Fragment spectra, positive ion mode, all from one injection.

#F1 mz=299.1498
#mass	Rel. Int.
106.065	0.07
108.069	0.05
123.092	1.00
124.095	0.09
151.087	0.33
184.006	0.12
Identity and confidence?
Best ion formula, uncertain: C13H24NaO6+. This ion alone may not settle the call. Some main peaks are unassigned, so the spectrum may be mixed. Eluted at 147 s.

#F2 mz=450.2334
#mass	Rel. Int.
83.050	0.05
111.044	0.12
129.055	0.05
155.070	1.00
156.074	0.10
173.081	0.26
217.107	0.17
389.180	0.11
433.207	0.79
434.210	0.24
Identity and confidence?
Likely 1,4,7,14,17,20-hexaoxacyclohexacosane-8,13,21,26-tetrone, O=C1CCCCC(=O)OCCOCCOC(=O)CCCCC(=O)OCCOCCO1 (C20H32O10, [M+NH4]+). Likely class: Carboxylic acids and derivatives. (p = 0.74). Eluted at 148 s.
Peak assignments: 83.050 = C5H7O+; 111.044 = C6H7O2+; 129.055 = C6H9O3+; 155.070 = C8H11O3+; 173.081 = C8H13O4+; 217.107 = C10H17O5+; 389.180 = C18H29O9+ loss of C2H7NO; 433.207 = C20H33O10+ loss of NH3
Possible structures for C20H32O10 [M+NH4]+ (probability): 1,4,7,14,17,20-hexaoxacyclohexacosane-8,13,21,26-tetrone, O=C1CCCCC(=O)OCCOCCOC(=O)CCCCC(=O)OCCOCCO1 (74%); not listed (26%)

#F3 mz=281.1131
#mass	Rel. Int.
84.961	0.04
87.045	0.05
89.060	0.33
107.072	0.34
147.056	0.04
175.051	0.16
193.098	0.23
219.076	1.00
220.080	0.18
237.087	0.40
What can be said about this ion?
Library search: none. Formula candidates: C13H17N2O5+, score 0.56. The first would be C13H16N2O5 as [M+H]+. Assuming C13H17N2O5+: main product ions: 237.087 C11H13N2O4+, 219.076 C11H11N2O3+, 193.098 C10H13N2O2+, 175.051 C9H7N2O2+, 147.056 C8H7N2O+, 107.072 C4H11O3+, 89.060 C4H9O2+, 87.045 C4H7O2+. Eluted at 149 s.

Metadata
Mass spectrometer: Q Exactive
Preparation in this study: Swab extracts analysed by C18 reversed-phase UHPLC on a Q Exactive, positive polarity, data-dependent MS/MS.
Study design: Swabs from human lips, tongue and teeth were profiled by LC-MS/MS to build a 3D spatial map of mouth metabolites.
Run type: standard
Method: C18 RP-UHPLC, Q Exactive, positive mode
Project: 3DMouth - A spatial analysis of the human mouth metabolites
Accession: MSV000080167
